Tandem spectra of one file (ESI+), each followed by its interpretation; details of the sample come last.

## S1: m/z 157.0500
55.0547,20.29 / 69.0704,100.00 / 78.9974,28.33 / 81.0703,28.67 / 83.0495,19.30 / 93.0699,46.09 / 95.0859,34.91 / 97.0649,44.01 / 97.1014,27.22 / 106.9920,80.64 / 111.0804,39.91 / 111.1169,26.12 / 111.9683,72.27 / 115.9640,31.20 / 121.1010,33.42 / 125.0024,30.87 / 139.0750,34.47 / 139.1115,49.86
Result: Best ion formula, uncertain: C7H9O4+. Another ion of the same compound would help confirm this. Some main peaks are unassigned, so the spectrum may be mixed. RT 32 s.

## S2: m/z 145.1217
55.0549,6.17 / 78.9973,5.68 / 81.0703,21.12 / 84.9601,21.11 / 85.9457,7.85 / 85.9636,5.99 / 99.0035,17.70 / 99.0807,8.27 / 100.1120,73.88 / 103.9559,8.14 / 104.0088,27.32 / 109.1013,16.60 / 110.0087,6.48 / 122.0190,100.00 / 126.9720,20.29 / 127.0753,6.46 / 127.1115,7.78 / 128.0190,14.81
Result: Ion C8H17O2+, likely [M+H]+ of C8H16O2; structure open. Some main peaks are unassigned, so the spectrum may be mixed. RT 50 s.

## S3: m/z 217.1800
55.0547,3.90 / 57.0704,4.81 [C4H9+] / 69.0704,100.00 [C5H9+] / 83.0494,10.50 [C5H7O+] / 89.0600,16.35 / 101.0601,5.70 [C5H9O2+] / 111.0440,37.80 / 111.1168,79.82 [C8H15+] / 129.0548,5.45 / 129.1275,9.40 [C8H17O+ loss of C4H8O2] / 131.0012,5.37 / 132.9942,4.75 / 155.0696,62.92 / 156.0737,4.84 / 158.9732,5.05 / 173.0804,80.57 / 176.9843,21.68 / 177.0067,9.47
Result: Ion C12H25O3+, likely [M+H]+ of C12H24O3; structure open. Confidence 0.78. RT 53 s.
Candidates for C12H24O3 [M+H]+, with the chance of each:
- CC(C)C(=O)OCC(C)(C)C(O)C(C)C: 0.19
- (1-hydroxy-2,2,4-trimethylpentan-3-yl) 2-methylpropanoate, CC(C)C(=O)OC(C(C)C)C(C)(C)CO: 0.05
- 3-hydroxy-2,4,4-trimethylpentyl 2-methylpropanoate, CC(C)C(=O)OCC(C)C(O)C(C)(C)C: 0.03
- none of these: 0.73

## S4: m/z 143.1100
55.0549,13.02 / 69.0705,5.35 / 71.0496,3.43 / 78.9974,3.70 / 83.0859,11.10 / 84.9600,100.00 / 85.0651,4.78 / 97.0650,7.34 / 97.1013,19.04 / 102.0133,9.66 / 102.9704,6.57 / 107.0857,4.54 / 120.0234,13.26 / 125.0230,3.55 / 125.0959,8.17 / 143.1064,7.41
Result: Unknown. RT 54 s.

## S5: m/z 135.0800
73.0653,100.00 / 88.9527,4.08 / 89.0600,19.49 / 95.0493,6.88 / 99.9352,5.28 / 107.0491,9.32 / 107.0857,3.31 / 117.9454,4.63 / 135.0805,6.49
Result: Ion formula C9H11O+; adduct and structure open. RT 62 s.

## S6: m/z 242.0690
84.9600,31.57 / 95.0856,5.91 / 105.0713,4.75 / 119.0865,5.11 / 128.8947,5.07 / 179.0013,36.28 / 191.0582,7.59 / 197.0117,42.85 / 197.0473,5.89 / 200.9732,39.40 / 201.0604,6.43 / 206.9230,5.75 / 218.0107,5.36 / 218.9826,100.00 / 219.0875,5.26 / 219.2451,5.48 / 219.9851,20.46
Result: Reads as metal adduct ion. Confidence 0.59. RT 63 s.

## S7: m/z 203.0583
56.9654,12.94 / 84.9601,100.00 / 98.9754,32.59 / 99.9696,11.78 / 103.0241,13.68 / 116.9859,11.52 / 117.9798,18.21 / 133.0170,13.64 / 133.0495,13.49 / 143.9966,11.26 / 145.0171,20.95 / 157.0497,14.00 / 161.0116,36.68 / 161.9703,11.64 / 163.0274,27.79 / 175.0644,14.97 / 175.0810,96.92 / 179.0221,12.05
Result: Precursor loses CO to 175.0644, C3H6 to 161.0116. RT 65 s.

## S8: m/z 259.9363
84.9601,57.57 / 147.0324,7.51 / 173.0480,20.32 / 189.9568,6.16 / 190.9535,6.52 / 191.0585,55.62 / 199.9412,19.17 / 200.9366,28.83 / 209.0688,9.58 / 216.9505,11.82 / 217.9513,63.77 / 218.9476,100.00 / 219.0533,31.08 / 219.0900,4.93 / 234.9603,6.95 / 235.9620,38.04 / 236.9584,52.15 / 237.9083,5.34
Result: Reads as inorganic or metal-containing ion. Confidence 0.80. RT 66 s.

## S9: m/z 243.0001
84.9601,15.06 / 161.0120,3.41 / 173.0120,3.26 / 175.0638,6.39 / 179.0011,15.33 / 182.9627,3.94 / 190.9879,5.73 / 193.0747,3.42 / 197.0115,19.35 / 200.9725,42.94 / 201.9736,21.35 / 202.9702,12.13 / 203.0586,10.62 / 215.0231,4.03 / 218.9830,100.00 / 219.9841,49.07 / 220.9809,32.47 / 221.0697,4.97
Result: Reads as inorganic or metal-containing ion. Confidence 0.80. RT 67 s.

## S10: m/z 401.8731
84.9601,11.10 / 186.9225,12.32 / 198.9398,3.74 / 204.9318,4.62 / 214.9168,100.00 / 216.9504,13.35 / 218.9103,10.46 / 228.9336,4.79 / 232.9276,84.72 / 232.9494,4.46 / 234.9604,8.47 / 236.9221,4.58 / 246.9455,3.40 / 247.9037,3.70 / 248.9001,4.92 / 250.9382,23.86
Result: Reads as inorganic or metal-containing ion. Confidence 0.80. RT 68 s.

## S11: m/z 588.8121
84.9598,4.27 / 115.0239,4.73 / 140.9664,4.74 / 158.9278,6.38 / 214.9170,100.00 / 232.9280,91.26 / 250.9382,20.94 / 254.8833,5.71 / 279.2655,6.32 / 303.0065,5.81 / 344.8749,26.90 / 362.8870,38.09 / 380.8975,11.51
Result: Reads as inorganic or metal-containing ion. Confidence 0.80. RT 69 s.

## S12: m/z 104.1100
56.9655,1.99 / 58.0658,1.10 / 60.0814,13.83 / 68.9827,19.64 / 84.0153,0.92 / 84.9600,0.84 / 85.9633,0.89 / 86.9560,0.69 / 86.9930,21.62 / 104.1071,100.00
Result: No confident match or formula. RT 71 s.

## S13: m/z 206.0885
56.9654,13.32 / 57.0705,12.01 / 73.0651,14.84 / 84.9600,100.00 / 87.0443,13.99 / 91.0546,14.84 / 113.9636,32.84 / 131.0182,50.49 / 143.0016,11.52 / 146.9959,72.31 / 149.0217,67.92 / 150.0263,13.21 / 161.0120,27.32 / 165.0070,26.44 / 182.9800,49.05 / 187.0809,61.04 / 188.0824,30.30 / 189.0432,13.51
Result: Best ion formula, uncertain: C12H13O3+. The selected precursor is its M+1 isotope peak. RT 72 s.

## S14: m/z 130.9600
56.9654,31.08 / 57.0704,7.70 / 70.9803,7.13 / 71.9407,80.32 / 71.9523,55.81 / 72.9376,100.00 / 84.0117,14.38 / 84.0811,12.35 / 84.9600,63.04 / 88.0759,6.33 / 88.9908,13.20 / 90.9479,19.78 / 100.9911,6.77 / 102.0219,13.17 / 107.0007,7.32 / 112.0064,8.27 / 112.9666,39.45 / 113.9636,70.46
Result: Reads as inorganic or metal-containing ion. Confidence 0.80. RT 73 s.

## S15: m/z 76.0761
56.9654,100.00 / 58.0658,82.08 [C3H8N+ loss of H2O] / 58.5052,4.90 / 59.0736,28.03 / 67.5104,7.47 / 76.0761,28.30 [C3H10NO+ (precursor)]
Result: Best ion formula, uncertain: C3H10NO+. May be an in-source fragment. Confidence 0.81. RT 73 s.

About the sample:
The study covers: Bacteria, Fungi
Acquired on: Q Exactive Plus
Run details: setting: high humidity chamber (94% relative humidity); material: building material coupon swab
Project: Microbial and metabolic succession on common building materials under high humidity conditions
Tags: metabolomics, built environment
